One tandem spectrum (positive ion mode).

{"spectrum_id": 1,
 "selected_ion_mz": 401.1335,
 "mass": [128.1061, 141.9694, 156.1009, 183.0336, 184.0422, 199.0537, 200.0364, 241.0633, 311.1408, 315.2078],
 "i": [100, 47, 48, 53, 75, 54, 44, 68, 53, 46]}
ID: Candidate ion formulas, none certain: C17H25N2O7S+, score 0.18. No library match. RT 4.0 min.

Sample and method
Species: Photorhabdus or Xenorhabdus
Instrument: impact
Preparation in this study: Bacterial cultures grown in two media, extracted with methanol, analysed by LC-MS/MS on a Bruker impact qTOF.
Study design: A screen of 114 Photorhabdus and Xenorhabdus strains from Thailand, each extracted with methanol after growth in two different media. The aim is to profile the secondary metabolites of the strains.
Sample: method: Bruker impact qTOF LC-MS/MS; material: bacterial culture extract; extract: methanol
Project: PhotoXeno Thai screen
